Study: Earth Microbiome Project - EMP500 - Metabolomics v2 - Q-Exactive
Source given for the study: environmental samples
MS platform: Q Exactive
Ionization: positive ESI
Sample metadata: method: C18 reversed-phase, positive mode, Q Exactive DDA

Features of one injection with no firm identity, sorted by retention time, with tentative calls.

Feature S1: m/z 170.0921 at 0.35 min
83.060 (4, C4H7N2+ (*c1cn(C)cn1)), 96.068 (2), 97.076 (2), 109.076 (17, C6H9N2+ loss of CH3NO2), 124.087 (100, C6H10N3+ loss of CH2O2), 136.061 (5), 170.092 (21, C7H12N3O2+ precursor)
ID: Likely 1-Methyl-L-histidine, Cn1cnc(CC(N)C(=O)O)c1 (C7H11N3O2, [M+H]+). Class: Carboxylic acids and derivatives. Confidence 0.79.
Ranked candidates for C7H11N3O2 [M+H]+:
  1-Methyl-L-histidine, Cn1cnc(CC(N)C(=O)O)c1 (79%)
  3-methylhistidine, Cn1cncc1CC(N)C(=O)O (4%)
  not listed (17%)

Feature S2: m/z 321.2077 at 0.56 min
70.065 (5, C4H8N+), 80.050 (2, C5H6N+), 84.081 (4, C5H10N+), 86.096 (6, C5H12N+), 94.065 (4, C6H8N+), 97.076 (16, C5H9N2+), 106.065 (5, C7H8N+), 110.071 (3, C5H8N3+), 118.065 (5, C8H8N+), 120.081 (2, C8H10N+), 121.076 (4, C7H9N2+), 122.072 (3, C6H8N3+), 129.102 (2), 176.118 (5, C10H14N3+), 185.108 (3, C12H13N2+), 187.123 (4, C12H15N2+), 201.138 (3, C13H17N2+), 216.149 (26, C13H18N3+), 242.165 (5, C15H20N3+ loss of C5H5N), 290.165 (2, C19H20N3+ loss of CH5N), 292.181 (2, C19H22N3+ loss of CH3N), 321.207 (100, C20H25N4+ precursor)
ID: Tentative composition C20H25N4+. Confidence 0.59.

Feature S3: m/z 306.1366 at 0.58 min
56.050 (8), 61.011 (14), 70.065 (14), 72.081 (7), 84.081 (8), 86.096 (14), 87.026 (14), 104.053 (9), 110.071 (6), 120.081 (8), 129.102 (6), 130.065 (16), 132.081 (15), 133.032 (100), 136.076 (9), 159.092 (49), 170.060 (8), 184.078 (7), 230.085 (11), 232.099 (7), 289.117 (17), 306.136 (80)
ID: Small ions: 159.092 C10H11N2+, 136.076 C8H10NO+, 132.081 C9H10N+, 130.065 C9H8N+, 120.081 C8H10N+, 110.071 C5H8N3+, 86.096 C5H12N+, 84.081 C5H10N+, 72.081 C4H10N+, 70.065 C4H8N+, 56.050 C3H6N+. Commonly read as 159.092 (tryptophan immonium), 130.065 (indole methylene), though other structures fit. No formula scored well. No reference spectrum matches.

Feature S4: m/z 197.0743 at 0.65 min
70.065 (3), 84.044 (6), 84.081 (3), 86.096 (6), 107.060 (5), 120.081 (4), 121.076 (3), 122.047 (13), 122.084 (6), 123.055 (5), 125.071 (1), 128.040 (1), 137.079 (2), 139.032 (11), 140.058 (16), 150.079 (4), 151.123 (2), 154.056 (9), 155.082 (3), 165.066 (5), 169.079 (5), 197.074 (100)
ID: Neutral losses: CO to 169.079. Small ions: 125.071 C6H9N2O+, 123.055 C6H7N2O+, 121.076 C7H9N2+, 120.081 C8H10N+, 107.060 C6H7N2+, 84.081 C5H10N+, 84.044 C4H6NO+, 70.065 C4H8N+. Commonly read as 120.081 (phenylalanine immonium), 84.081 (lysine or pipecolate immonium), 84.044 (glutamate or glutamine fragment), though other structures fit. No formula scored well. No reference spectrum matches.

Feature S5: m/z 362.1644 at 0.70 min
60.081 (3), 127.032 (58, C5H7N2S+), 133.076 (8, C8H9N2+), 259.101 (100, C13H15N4S+), 275.096 (6, C13H15N4OS+ loss of C4H9NO), 303.091 (4), 318.174 (72, C16H24N5S+ loss of CO2), 362.164 (39, C17H24N5O2S+ precursor)
ID: Tentative composition C17H24N5O2S+. Confidence 0.51.

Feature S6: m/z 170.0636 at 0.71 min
58.995 (2), 65.039 (2), 83.060 (3), 96.068 (1), 97.076 (1), 99.026 (14, C5H7S+ loss of C3H5NO), 106.065 (2, C7H8N+ loss of CH4OS), 107.073 (9, C7H9N+•), 109.076 (9), 110.071 (1), 115.054 (2), 124.087 (56), 127.032 (2), 139.045 (22, C7H9NS+•), 140.053 (19, C7H10NS+ loss of CH2O), 142.065 (2), 152.053 (19, C8H10NS+ loss of H2O), 152.143 (1), 170.063 (100, C8H12NOS+ precursor)
ID: Composition C8H12NOS+; not identified further. Confidence 1.00.

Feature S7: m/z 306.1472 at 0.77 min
55.055 (6, C4H7+), 56.050 (3), 70.065 (5, C4H8N+), 72.081 (100, C4H10N+), 86.096 (5, C5H12N+), 104.053 (11), 110.071 (3), 113.071 (10, C5H9N2O+), 120.080 (6, C8H10N+), 129.102 (9, C6H13N2O+), 130.049 (3), 130.065 (7, C9H8N+), 132.081 (9, C9H10N+), 133.031 (11), 150.058 (35), 157.097 (14, C7H13N2O2+), 159.076 (11, C6H11N2O3+), 159.092 (22, C10H11N2+), 161.074 (6), 170.060 (4, C11H8NO+), 207.080 (29, C13H9N3+•), 289.117 (9, C15H17N2O4+ loss of NH3)
ID: Tentative composition C15H20N3O4+. Confidence 0.64.

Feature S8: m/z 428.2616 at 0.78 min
55.055 (5, C4H7+), 70.065 (43, C4H8N+), 72.081 (52, C4H10N+), 84.081 (14, C5H10N+), 86.096 (15, C5H12N+), 110.071 (6, C5H8N3+), 112.087 (15, C5H10N3+), 115.087 (12, C5H11N2O+), 116.071 (29, C5H10NO2+), 129.102 (26, C6H13N2O+), 136.061 (6, C5H6N5+), 157.097 (13, C7H13N2O2+), 172.107 (11, C7H14N3O2+), 175.119 (10, C6H15N4O2+), 197.102 (16, C8H13N4O2+), 255.145 (11, C11H19N4O3+), 273.055 (6), 296.170 (11), 313.197 (15, C13H25N6O3+), 331.207 (19, C13H27N6O4+ loss of C5H7NO), 419.228 (5), 428.261 (100, C18H34N7O5+ precursor)
ID: Ion C18H34N7O5+, likely [M+H]+ of C18H33N7O5; structure open. Confidence 0.82.
Ranked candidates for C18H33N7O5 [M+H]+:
  CC(C)C(N)C(=O)NCC(=O)NC(CCCNC(=N)N)C(=O)N1CCCC1C(=O)O (in silico) (10%)
  not listed (90%)

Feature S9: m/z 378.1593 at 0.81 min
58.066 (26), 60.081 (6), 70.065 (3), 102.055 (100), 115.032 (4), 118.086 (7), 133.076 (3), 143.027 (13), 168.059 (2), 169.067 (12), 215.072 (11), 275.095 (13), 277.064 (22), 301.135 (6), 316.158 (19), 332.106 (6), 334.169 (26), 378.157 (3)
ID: Neutral losses: CO2 to 334.169. Small ions: 118.086 C5H12NO2+, 102.055 C4H8NO2+, 60.081 C3H10N+, 58.066 C3H8N+. No formula scored well. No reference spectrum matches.

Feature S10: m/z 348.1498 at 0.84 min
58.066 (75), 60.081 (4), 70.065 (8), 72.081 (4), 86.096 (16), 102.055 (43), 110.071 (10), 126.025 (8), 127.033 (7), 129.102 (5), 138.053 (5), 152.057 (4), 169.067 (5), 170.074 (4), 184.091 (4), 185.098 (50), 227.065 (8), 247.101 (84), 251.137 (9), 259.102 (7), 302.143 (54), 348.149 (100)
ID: Small ions: 129.102 C6H13N2O+, 110.071 C5H8N3+, 102.055 C4H8NO2+, 86.096 C5H12N+, 72.081 C4H10N+, 70.065 C4H8N+, 58.066 C3H8N+. Commonly read as 86.096 (leucine or isoleucine immonium), though other structures fit. No formula scored well. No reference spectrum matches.

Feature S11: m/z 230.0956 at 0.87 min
60.081 (32, C3H10N+), 68.050 (2), 69.058 (2), 70.065 (17, C4H8N+), 71.069 (7), 86.096 (61, C5H12N+), 87.100 (41), 100.021 (4, C4H6NS+), 116.070 (83, C5H10NO2+), 117.074 (67, C6H13S+), 127.032 (100, C5H7N2S+), 171.022 (3), 186.106 (46, C8H16N3S+ loss of CO2), 230.096 (14, C9H16N3O2S+ precursor)
ID: Tentative composition C9H16N3O2S+. Confidence 0.70.

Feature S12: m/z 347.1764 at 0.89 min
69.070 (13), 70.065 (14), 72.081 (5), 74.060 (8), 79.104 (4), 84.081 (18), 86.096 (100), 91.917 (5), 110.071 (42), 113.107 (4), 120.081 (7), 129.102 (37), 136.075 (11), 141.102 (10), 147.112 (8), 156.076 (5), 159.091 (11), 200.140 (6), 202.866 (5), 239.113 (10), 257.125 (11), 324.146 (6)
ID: Small ions: 159.091 C10H11N2+, 147.112 C6H15N2O2+, 141.102 C7H13N2O+, 136.075 C8H10NO+, 129.102 C6H13N2O+, 120.081 C8H10N+, 110.071 C5H8N3+, 86.096 C5H12N+, 84.081 C5H10N+, 74.060 C3H8NO+, 72.081 C4H10N+, 70.065 C4H8N+, 69.070 C5H9+. Commonly read as 110.071 (histidine immonium), 86.096 (leucine or isoleucine immonium), 84.081 (lysine or pipecolate immonium), though other structures fit. No formula scored well. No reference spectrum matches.

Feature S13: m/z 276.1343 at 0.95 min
70.065 (6, C4H8N+), 72.081 (6, C4H10N+), 83.060 (11, C4H7N2+), 84.081 (9, C5H10N+), 85.028 (5, C4H5O2+), 86.097 (6, C5H12N+), 88.039 (8, C3H6NO2+), 110.071 (3), 120.081 (11, C8H10N+), 129.102 (14, C6H13N2O+), 130.065 (24, C9H8N+), 132.081 (34, C9H10N+), 142.065 (3), 144.081 (59, C10H10N+), 159.092 (100, C10H11N2+), 170.060 (27, C11H8NO+), 175.119 (4), 217.097 (4), 258.147 (5), 259.107 (64, C14H15N2O3+ loss of NH3), 276.131 (7, C14H18N3O3+ precursor)
ID: [M+H]+ of C14H17N3O3; a weak lead is tryptophylalanine, CC(NC(=O)C(N)Cc1c[nH]c2ccccc12)C(=O)O or something close to it. Class: Carboxylic acids and derivatives. Confidence 0.63.
Ranked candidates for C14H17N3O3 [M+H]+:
  tryptophylalanine, CC(NC(=O)C(N)Cc1c[nH]c2ccccc12)C(=O)O (63%)
  Alanyl-tryptophan, CC(N)C(=O)NC(Cc1c[nH]c2ccccc12)C(=O)O (4%)
  not listed (33%)

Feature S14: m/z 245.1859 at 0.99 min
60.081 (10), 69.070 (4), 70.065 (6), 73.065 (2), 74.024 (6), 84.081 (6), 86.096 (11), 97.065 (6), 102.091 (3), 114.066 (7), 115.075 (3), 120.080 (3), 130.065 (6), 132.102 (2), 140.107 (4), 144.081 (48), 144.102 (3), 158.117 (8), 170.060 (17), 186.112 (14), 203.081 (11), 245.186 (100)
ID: Composition C12H25N2O3+; not identified further. This scan alone may not settle the call.

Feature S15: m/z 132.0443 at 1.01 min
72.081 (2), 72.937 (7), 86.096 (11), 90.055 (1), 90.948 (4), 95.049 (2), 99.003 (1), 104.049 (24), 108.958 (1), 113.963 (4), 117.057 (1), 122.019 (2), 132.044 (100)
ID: Tentative composition C8H6NO+. Possibly formed in the source.
